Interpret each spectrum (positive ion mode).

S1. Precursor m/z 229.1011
229.1009 ... 0.122 [precursor], 211.1090 ... 0.045, 182.1009 ... 0.100, 181.0979 ... 1.000 [C9H13N2O2+ (CH4S lost)], 153.1025 ... 0.054 [C8H13N2O+ (C2H4OS lost)], 125.0714 ... 0.299 [C6H9N2O+], 70.0642 ... 0.061
Call: Tentatively cyclo(methionylpropyl), CSCCC1NC(=O)C2CCCN2C1=O or a related isomer (C10H16N2O2S, [M+H]+). Estimated probability 0.60. Observed at 66 s.
Possible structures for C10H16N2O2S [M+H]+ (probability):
- cyclo(methionylpropyl), CSCCC1NC(=O)C2CCCN2C1=O: 0.60
- other: 0.40

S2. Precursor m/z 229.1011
229.1008 ... 0.093 [precursor], 182.1006 ... 0.121, 181.0979 ... 1.000 [C9H13N2O2+ (CH4S lost)], 153.1041 ... 0.058, 125.0715 ... 0.358 [C6H9N2O+], 84.0437 ... 0.059 [C4H6NO+], 70.0636 ... 0.053
Call: Tentatively cyclo(methionylpropyl), CSCCC1NC(=O)C2CCCN2C1=O or a related isomer (C10H16N2O2S, [M+H]+). Estimated probability 0.60. Observed at 98 s.
Possible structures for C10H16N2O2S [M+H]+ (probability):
- cyclo(methionylpropyl), CSCCC1NC(=O)C2CCCN2C1=O: 0.60
- other: 0.40

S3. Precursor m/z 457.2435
262.1274 ... 0.198, 261.1242 ... 1.000 [C14H17N2O3+], 197.1293 ... 0.385 [C10H17N2O2+], 155.0824 ... 0.050 [C7H11N2O2+], 136.0759 ... 0.106 [C8H10NO+], 107.0487 ... 0.058 [C7H7O+], 70.0645 ... 0.072 [C4H8N+]
Call: Tentatively Mabetailiamide, CC(C)C1NC(=O)C2CCCN2C(=O)C(Cc2ccc(O)cc2)NC(=O)C2CCCN2C1=O or a related isomer (C24H32N4O5, [M+H]+). Likely class: Carboxylic acids and derivatives. Estimated probability 0.60. Observed at 105 s.
Possible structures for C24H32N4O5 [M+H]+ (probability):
- Mabetailiamide, CC(C)C1NC(=O)C2CCCN2C(=O)C(Cc2ccc(O)cc2)NC(=O)C2CCCN2C1=O: 0.60
- other: 0.40

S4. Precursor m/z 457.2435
262.1276 ... 0.152, 261.1243 ... 1.000 [C14H17N2O3+], 198.1331 ... 0.042, 197.1290 ... 0.352 [C10H17N2O2+], 155.0813 ... 0.076 [C7H11N2O2+], 136.0758 ... 0.177 [C8H10NO+], 107.0486 ... 0.060 [C7H7O+], 70.0635 ... 0.042
Call: Tentatively Mabetailiamide, CC(C)C1NC(=O)C2CCCN2C(=O)C(Cc2ccc(O)cc2)NC(=O)C2CCCN2C1=O or a related isomer (C24H32N4O5, [M+H]+). Likely class: Carboxylic acids and derivatives. Estimated probability 0.60. Observed at 111 s.
Possible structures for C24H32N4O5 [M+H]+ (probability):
- Mabetailiamide, CC(C)C1NC(=O)C2CCCN2C(=O)C(Cc2ccc(O)cc2)NC(=O)C2CCCN2C1=O: 0.60
- other: 0.40

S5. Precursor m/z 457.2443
262.1276 ... 0.168, 261.1239 ... 1.000 [C14H17N2O3+], 197.1294 ... 0.366 [C10H17N2O2+], 155.0821 ... 0.066 [C7H11N2O2+], 136.0759 ... 0.164 [C8H10NO+], 107.0484 ... 0.060, 70.0645 ... 0.125 [C4H8N+]
Call: Tentatively Mabetailiamide, CC(C)C1NC(=O)C2CCCN2C(=O)C(Cc2ccc(O)cc2)NC(=O)C2CCCN2C1=O or a related isomer (C24H32N4O5, [M+H]+). Likely class: Carboxylic acids and derivatives. Estimated probability 0.60. Observed at 112 s.
Possible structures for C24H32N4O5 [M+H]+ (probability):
- Mabetailiamide, CC(C)C1NC(=O)C2CCCN2C(=O)C(Cc2ccc(O)cc2)NC(=O)C2CCCN2C1=O: 0.60
- other: 0.40

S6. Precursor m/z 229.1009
229.1024 ... 0.092 [precursor], 182.0994 ... 0.107, 181.0978 ... 1.000 [C9H13N2O2+ (CH4S lost)], 153.1049 ... 0.055, 125.0714 ... 0.330 [C6H9N2O+], 70.0650 ... 0.051 [C4H8N+]
Call: Tentatively cyclo(methionylpropyl), CSCCC1NC(=O)C2CCCN2C1=O or a related isomer (C10H16N2O2S, [M+H]+). Estimated probability 0.60. Observed at 115 s.
Possible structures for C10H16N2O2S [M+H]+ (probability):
- cyclo(methionylpropyl), CSCCC1NC(=O)C2CCCN2C1=O: 0.60
- other: 0.40

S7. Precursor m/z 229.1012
229.1006 ... 0.114 [precursor], 182.1012 ... 0.097, 181.0979 ... 1.000 [C9H13N2O2+ (CH4S lost)], 153.1025 ... 0.054 [C8H13N2O+ (C2H4OS lost)], 125.0717 ... 0.326 [C6H9N2O+], 84.0434 ... 0.049, 70.0649 ... 0.072 [C4H8N+]
Call: Tentatively cyclo(methionylpropyl), CSCCC1NC(=O)C2CCCN2C1=O or a related isomer (C10H16N2O2S, [M+H]+). Estimated probability 0.60. Observed at 127 s.
Possible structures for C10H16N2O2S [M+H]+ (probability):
- cyclo(methionylpropyl), CSCCC1NC(=O)C2CCCN2C1=O: 0.60
- other: 0.40

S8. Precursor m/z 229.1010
229.0996 ... 0.065 [precursor], 182.1012 ... 0.100, 181.0981 ... 1.000 [C9H13N2O2+ (CH4S lost)], 153.1038 ... 0.046, 125.0715 ... 0.289 [C6H9N2O+], 84.0434 ... 0.047, 70.0639 ... 0.079
Call: Tentatively cyclo(methionylpropyl), CSCCC1NC(=O)C2CCCN2C1=O or a related isomer (C10H16N2O2S, [M+H]+). Estimated probability 0.60. Observed at 158 s.
Possible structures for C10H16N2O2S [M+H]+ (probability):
- cyclo(methionylpropyl), CSCCC1NC(=O)C2CCCN2C1=O: 0.60
- other: 0.40

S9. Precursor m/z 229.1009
229.1001 ... 0.091 [precursor], 182.1019 ... 0.117, 181.0977 ... 1.000 [C9H13N2O2+ (CH4S lost)], 153.1034 ... 0.089 [C8H13N2O+ (C2H4OS lost)], 125.0710 ... 0.342 [C6H9N2O+], 70.0643 ... 0.062 [C4H8N+]
Call: Tentatively cyclo(methionylpropyl), CSCCC1NC(=O)C2CCCN2C1=O or a related isomer (C10H16N2O2S, [M+H]+). Estimated probability 0.60. Observed at 159 s.
Possible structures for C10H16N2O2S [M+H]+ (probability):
- cyclo(methionylpropyl), CSCCC1NC(=O)C2CCCN2C1=O: 0.60
- other: 0.40

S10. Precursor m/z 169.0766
169.0768 ... 1.000 [precursor], 142.0652 ... 0.036 [C10H8N+ (HCN lost)], 115.0545 ... 0.167 [C9H7+ (C2H2N2 lost)]
Call: Tentatively Norharman, c1ccc2c(c1)[nH]c1cnccc12 (C11H8N2, [M+H]+). Likely class: Indoles and derivatives. Estimated probability 0.54. Observed at 215 s.
Possible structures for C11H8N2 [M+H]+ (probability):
- Norharman, c1ccc2c(c1)[nH]c1cnccc12: 0.54
- 5-Carboline, c1ccc2c(c1)[nH]c1ccncc12: 0.04
- other: 0.42

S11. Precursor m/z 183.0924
183.0924 ... 1.000 [precursor], 168.0694 ... 0.054 [C11H8N2+•], 160.0526 ... 0.017, 142.0663 ... 0.037 [C10H8N+ (C2H3N lost)], 130.0645 ... 0.016 [C9H8N+ (C3H3N lost)], 115.0546 ... 0.207 [C9H7+ (C3H4N2 lost)], 91.0543 ... 0.043 [C7H7+ (C5H4N2 lost)]
Call: Likely Harman, Cc1nccc2c1[nH]c1ccccc12 (C12H10N2, [M+H]+). Likely class: Harmala alkaloids. A better scan would help confirm this. Estimated probability 0.81. Observed at 246 s.
Possible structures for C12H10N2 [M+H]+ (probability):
- Harman, Cc1nccc2c1[nH]c1ccccc12: 0.81
- other: 0.19

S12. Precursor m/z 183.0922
183.0927 ... 1.000 [precursor], 168.0696 ... 0.052, 142.0662 ... 0.044 [C10H8N+ (C2H3N lost)], 116.0578 ... 0.016, 115.0546 ... 0.206 [C9H7+ (C3H4N2 lost)], 91.0534 ... 0.022 [C7H7+ (C5H4N2 lost)]
Call: Likely Harman, Cc1nccc2c1[nH]c1ccccc12 (C12H10N2, [M+H]+). A better scan would help confirm this. Estimated probability 0.79. Observed at 248 s.
Possible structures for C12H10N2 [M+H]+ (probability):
- Harman, Cc1nccc2c1[nH]c1ccccc12: 0.79
- other: 0.21

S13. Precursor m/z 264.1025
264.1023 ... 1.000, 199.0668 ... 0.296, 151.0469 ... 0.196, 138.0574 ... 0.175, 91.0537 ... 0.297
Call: Tentative composition C17H14NO2+. A better scan would help confirm this. Observed at 259 s.

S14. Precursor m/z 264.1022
264.1022 ... 1.000 [precursor], 199.0634 ... 0.173 [C12H9NO2+•], 160.0528 ... 0.201 [C10H8O2+•], 151.0469 ... 0.150, 120.0813 ... 0.187, 91.0541 ... 0.261 [C7H7+]
Call: Tentative composition C17H14NO2+. A better scan would help confirm this. Estimated probability 0.74. Observed at 262 s.

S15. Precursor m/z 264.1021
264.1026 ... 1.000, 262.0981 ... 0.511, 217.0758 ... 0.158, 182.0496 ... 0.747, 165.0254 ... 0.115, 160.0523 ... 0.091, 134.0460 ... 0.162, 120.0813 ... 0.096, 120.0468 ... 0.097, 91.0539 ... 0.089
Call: By mass alone: 91.0539 C7H7+. Observed at 277 s.

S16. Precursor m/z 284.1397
284.1399 ... 0.242 [precursor], 131.0688 ... 0.102, 130.0652 ... 1.000 [C9H8N+]
Call: [M+H]+ of C16H17N3O2; probably cyclo(L-Trp-L-Pro), O=C1NC(Cc2c[nH]c3ccccc23)C(=O)N2CCCC12 or a near isomer. Estimated probability 0.79. Observed at 281 s.
Possible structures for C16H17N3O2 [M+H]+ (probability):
- cyclo(L-Trp-L-Pro), O=C1NC(Cc2c[nH]c3ccccc23)C(=O)N2CCCC12: 0.79
- other: 0.21

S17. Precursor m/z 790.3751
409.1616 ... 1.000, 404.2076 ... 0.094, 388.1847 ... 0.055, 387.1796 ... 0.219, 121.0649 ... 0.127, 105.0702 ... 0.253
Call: By mass alone: 121.0649 C8H9O+, 105.0702 C8H9+. Observed at 547 s.

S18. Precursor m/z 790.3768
409.1631 ... 1.000, 404.2041 ... 0.119 [C19H32O9+•], 388.1866 ... 0.079, 387.1812 ... 0.292 [C22H27O6+], 267.1258 ... 0.068, 147.0663 ... 0.061 [C6H11O4+], 129.0548 ... 0.050 [C6H9O3+], 121.0654 ... 0.189 [C8H9O+], 105.0700 ... 0.412 [C8H9+]
Call: Ion C44H56NO12+, likely [2M+NH4]+ of C22H26O6; structure open. Another ion of the same compound would help confirm this. Estimated probability 0.80. Observed at 552 s.

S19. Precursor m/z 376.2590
376.2589 ... 1.000 [precursor], 302.1879 ... 0.114, 293.1894 ... 0.060, 292.2024 ... 0.158 [C16H26N3O2+ (C5H8O lost)], 275.1766 ... 0.080 [C16H23N2O2+], 218.1292 ... 0.069 [C12H16N3O+], 209.1291 ... 0.127 [C11H17N2O2+], 208.1462 ... 0.066 [C13H20O2+•], 125.0708 ... 0.038 [C6H9N2O+]
Call: Tentatively CC(C)(C)C(=O)Nc1cc(NC(=O)C(C)(C)C)cc(NC(=O)C(C)(C)C)c1 (C21H33N3O3, [M+H]+). Likely class: Benzene and substituted derivatives. Estimated probability 0.70. Observed at 566 s.
Possible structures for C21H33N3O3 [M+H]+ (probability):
- CC(C)(C)C(=O)Nc1cc(NC(=O)C(C)(C)C)cc(NC(=O)C(C)(C)C)c1: 0.70
- other: 0.30

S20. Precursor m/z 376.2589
376.2590 ... 1.000 [precursor], 302.1868 ... 0.129 [C17H24N3O2+ (C4H10O lost)], 293.1883 ... 0.068 [C19H23N3+•], 292.2025 ... 0.160 [C16H26N3O2+ (piece *Nc1cc(NC(=O)C(C)(C)C)cc(NC(=O)C(C)(C)C)c1)], 275.1761 ... 0.084 [C16H23N2O2+ (piece *c1cc(NC(=O)C(C)(C)C)cc(NC(=O)C(C)(C)C)c1)], 218.1296 ... 0.067 [C12H16N3O+], 209.1289 ... 0.147 [C11H17N2O2+], 208.1449 ... 0.047 [C11H18N3O+], 126.0550 ... 0.024 [C6H8NO2+], 125.0710 ... 0.028 [C6H9N2O+]
Call: Likely CC(C)(C)C(=O)Nc1cc(NC(=O)C(C)(C)C)cc(NC(=O)C(C)(C)C)c1 (C21H33N3O3, [M+H]+). Likely class: Benzene and substituted derivatives. Estimated probability 0.71. Observed at 567 s.
Possible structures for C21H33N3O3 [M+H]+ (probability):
- CC(C)(C)C(=O)Nc1cc(NC(=O)C(C)(C)C)cc(NC(=O)C(C)(C)C)c1: 0.71
- other: 0.29

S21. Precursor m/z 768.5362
398.2414 ... 1.000 [C18H32N5O5+], 394.2879 ... 0.047, 393.2857 ... 0.160 [C21H37N4O3+], 377.2628 ... 0.097, 376.2595 ... 0.439 [C21H34N3O3+]
Call: Tentatively CC(C)(C)C(=O)Nc1cc(NC(=O)C(C)(C)C)cc(NC(=O)C(C)(C)C)c1 (C21H33N3O3, [2M+NH4]+). Another ion of the same compound would help confirm this. Estimated probability 0.51. Observed at 568 s.

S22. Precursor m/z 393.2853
377.2626 ... 0.230, 376.2592 ... 1.000 [C21H34N3O3+ (NH3 lost)], 302.1866 ... 0.182, 293.1890 ... 0.095, 292.2026 ... 0.108 [C16H26N3O2+], 275.1755 ... 0.057 [C16H23N2O2+], 209.1293 ... 0.061 [C11H17N2O2+]
Call: Tentatively CC(C)(C)C(=O)Nc1cc(NC(=O)C(C)(C)C)cc(NC(=O)C(C)(C)C)c1 (C21H33N3O3, [M+NH4]+). Likely class: Benzene and substituted derivatives. Estimated probability 0.67. Observed at 569 s.
Possible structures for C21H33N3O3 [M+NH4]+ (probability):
- CC(C)(C)C(=O)Nc1cc(NC(=O)C(C)(C)C)cc(NC(=O)C(C)(C)C)c1: 0.67
- N-[3,5-bis(2-methylbutanoylamino)phenyl]-2-methylbutanamide, CCC(C)C(=O)Nc1cc(NC(=O)C(C)CC)cc(NC(=O)C(C)CC)c1: 0.05
- other: 0.28

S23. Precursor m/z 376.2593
376.2599 ... 1.000 [precursor], 303.1916 ... 0.032, 302.1870 ... 0.148 [C17H24N3O2+ (C4H10O lost)], 293.1878 ... 0.078, 292.2019 ... 0.178 [C16H26N3O2+ (piece *Nc1cc(NC(=O)C(C)(C)C)cc(NC(=O)C(C)(C)C)c1)], 275.1767 ... 0.102 [C16H23N2O2+ (piece *c1cc(NC(=O)C(C)(C)C)cc(NC(=O)C(C)(C)C)c1)], 218.1296 ... 0.061 [C12H16N3O+], 209.1290 ... 0.153 [C11H17N2O2+], 208.1457 ... 0.056 [C11H18N3O+], 125.0709 ... 0.034 [C6H9N2O+]
Call: Likely CC(C)(C)C(=O)Nc1cc(NC(=O)C(C)(C)C)cc(NC(=O)C(C)(C)C)c1 (C21H33N3O3, [M+H]+). Likely class: Benzene and substituted derivatives. Estimated probability 0.71. Observed at 581 s.
Possible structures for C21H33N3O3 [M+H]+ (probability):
- CC(C)(C)C(=O)Nc1cc(NC(=O)C(C)(C)C)cc(NC(=O)C(C)(C)C)c1: 0.71
- other: 0.29

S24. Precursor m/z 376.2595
376.2593 ... 1.000 [precursor], 302.1867 ... 0.139 [C17H24N3O2+ (C4H10O lost)], 293.1887 ... 0.060 [C19H23N3+•], 292.2027 ... 0.179 [C16H26N3O2+ (piece *Nc1cc(NC(=O)C(C)(C)C)cc(NC(=O)C(C)(C)C)c1)], 275.1763 ... 0.091 [C16H23N2O2+ (piece *c1cc(NC(=O)C(C)(C)C)cc(NC(=O)C(C)(C)C)c1)], 218.1296 ... 0.074 [C12H16N3O+], 209.1295 ... 0.129 [C11H17N2O2+], 208.1449 ... 0.051 [C11H18N3O+], 126.0556 ... 0.026 [C6H8NO2+], 125.0721 ... 0.039 [C6H9N2O+]
Call: Likely CC(C)(C)C(=O)Nc1cc(NC(=O)C(C)(C)C)cc(NC(=O)C(C)(C)C)c1 (C21H33N3O3, [M+H]+). Likely class: Benzene and substituted derivatives. Estimated probability 0.71. Observed at 583 s.
Possible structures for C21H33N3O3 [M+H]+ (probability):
- CC(C)(C)C(=O)Nc1cc(NC(=O)C(C)(C)C)cc(NC(=O)C(C)(C)C)c1: 0.71
- other: 0.29

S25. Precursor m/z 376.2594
376.2599 ... 1.000 [precursor], 303.1910 ... 0.039, 302.1883 ... 0.140 [C19H26O3+•], 293.1866 ... 0.086 [C16H25N2O3+ (C5H9N lost)], 292.2020 ... 0.204 [C16H26N3O2+ (piece *Nc1cc(NC(=O)C(C)(C)C)cc(NC(=O)C(C)(C)C)c1)], 275.1761 ... 0.093 [C16H23N2O2+ (piece *c1cc(NC(=O)C(C)(C)C)cc(NC(=O)C(C)(C)C)c1)], 218.1287 ... 0.079 [C12H16N3O+], 209.1291 ... 0.183 [C11H17N2O2+], 208.1439 ... 0.051 [C11H18N3O+], 125.0713 ... 0.045 [C6H9N2O+]
Call: Likely CC(C)(C)C(=O)Nc1cc(NC(=O)C(C)(C)C)cc(NC(=O)C(C)(C)C)c1 (C21H33N3O3, [M+H]+). Likely class: Benzene and substituted derivatives. Estimated probability 0.70. Observed at 584 s.
Possible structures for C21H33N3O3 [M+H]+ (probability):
- CC(C)(C)C(=O)Nc1cc(NC(=O)C(C)(C)C)cc(NC(=O)C(C)(C)C)c1: 0.70
- other: 0.30

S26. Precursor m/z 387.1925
387.1932 ... 0.374 [precursor], 332.1345 ... 0.079, 331.1309 ... 0.574 [C15H24O6P+ (C4H8 lost)], 275.0690 ... 0.055 [C11H16O6P+], 231.0797 ... 0.056, 227.0480 ... 0.061 [C10H12O4P+], 176.0192 ... 0.055, 175.0161 ... 1.000 [C6H8O4P+], 147.1176 ... 0.048 [C11H15+], 83.0489 ... 0.110 [C5H7O+]
Call: Tentative composition C19H32O6P+. Estimated probability 0.66. Observed at 599 s.
Possible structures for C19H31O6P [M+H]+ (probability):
- CC(C)(C)c1ccc(OP2(=O)OCC(CO)(CO)CO2)c(C(C)(C)C)c1 (in silico): 0.18
- other: 0.82

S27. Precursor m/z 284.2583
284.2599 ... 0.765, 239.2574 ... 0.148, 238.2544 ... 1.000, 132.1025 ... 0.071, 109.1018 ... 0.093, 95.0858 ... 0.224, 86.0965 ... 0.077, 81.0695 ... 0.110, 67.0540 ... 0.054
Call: The ion is C17H34NO2+. Observed at 626 s.

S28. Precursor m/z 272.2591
272.2591 ... 0.340 [precursor], 227.2579 ... 0.155, 226.2539 ... 1.000 [C15H32N+ (CH2O2 lost)]
Call: Tentatively 2-aminohexadecanoic acid, CCCCCCCCCCCCCCC(N)C(=O)O or a related isomer (C16H33NO2, [M+H]+). Likely class: Carboxylic acids and derivatives. Estimated probability 0.53. Observed at 635 s.
Possible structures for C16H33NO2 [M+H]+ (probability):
- 2-aminohexadecanoic acid, CCCCCCCCCCCCCCC(N)C(=O)O: 0.53
- other: 0.47

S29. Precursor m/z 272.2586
272.2590 ... 0.315 [precursor], 227.2572 ... 0.162, 226.2536 ... 1.000 [C15H32N+ (CH2O2 lost)], 83.0855 ... 0.047 [C6H11+]
Call: Tentatively 2-aminohexadecanoic acid, CCCCCCCCCCCCCCC(N)C(=O)O or a related isomer (C16H33NO2, [M+H]+). Likely class: Carboxylic acids and derivatives. Estimated probability 0.53. Observed at 636 s.
Possible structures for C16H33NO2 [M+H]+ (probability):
- 2-aminohexadecanoic acid, CCCCCCCCCCCCCCC(N)C(=O)O: 0.53
- other: 0.47

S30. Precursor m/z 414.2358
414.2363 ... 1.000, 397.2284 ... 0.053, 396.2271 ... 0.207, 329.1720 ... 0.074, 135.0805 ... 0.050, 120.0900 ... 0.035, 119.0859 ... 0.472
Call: Tentative formulas, best first: C21H33N3NaO4+ 0.14. By mass alone: 135.0805 C9H11O+, 119.0859 C9H11+. Observed at 651 s.

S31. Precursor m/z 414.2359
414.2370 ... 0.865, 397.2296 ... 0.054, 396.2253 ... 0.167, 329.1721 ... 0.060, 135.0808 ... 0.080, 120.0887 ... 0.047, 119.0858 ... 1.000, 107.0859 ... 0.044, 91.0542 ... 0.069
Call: Precursor loses H2O to 396.2253. By mass alone: 135.0808 C9H11O+, 119.0858 C9H11+, 91.0542 C7H7+. Observed at 652 s.

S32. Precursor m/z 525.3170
489.2974 ... 0.063 [C25H46O7P+ (2 H2O lost)], 354.3094 ... 0.262, 353.3055 ... 1.000 [C22H41O3+], 173.0224 ... 0.106, 155.0110 ... 0.153 [C3H8O5P+], 109.1007 ... 0.077 [C8H13+], 98.9837 ... 0.187 [H4O4P+], 95.0854 ... 0.107 [C7H11+], 83.0848 ... 0.072 [C6H11+], 81.0688 ... 0.082
Call: Ion C25H50O9P+, likely [M+H]+ of C25H49O9P; structure open. Likely class: Glycerophospholipids. Estimated probability 0.98. Observed at 764 s.

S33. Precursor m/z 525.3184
489.2965 ... 0.081 [C25H46O7P+ (2 H2O lost)], 354.3075 ... 0.183, 353.3056 ... 1.000 [C22H41O3+], 173.0219 ... 0.079 [C3H10O6P+], 155.0121 ... 0.115, 98.9839 ... 0.181 [H4O4P+], 97.1020 ... 0.061 [C7H13+], 95.0855 ... 0.092 [C7H11+], 83.0852 ... 0.096 [C6H11+], 81.0687 ... 0.075
Call: Ion C25H50O9P+, likely [M+H]+ of C25H49O9P; structure open. Likely class: Glycerophospholipids. Estimated probability 0.98. Observed at 766 s.

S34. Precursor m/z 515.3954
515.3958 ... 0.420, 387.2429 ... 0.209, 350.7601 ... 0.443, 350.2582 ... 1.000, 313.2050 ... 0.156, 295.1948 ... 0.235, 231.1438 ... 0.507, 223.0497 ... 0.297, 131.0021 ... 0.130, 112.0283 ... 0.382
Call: No confident match or formula. Observed at 881 s.

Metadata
Organism: Burkholderia
Instrument: impact
Sample metadata: time: 48 h; strain: Burkholderia dolosa AU1058; medium: LB; extract: ethyl acetate
Data set: Burkholderia trimethoprim LB
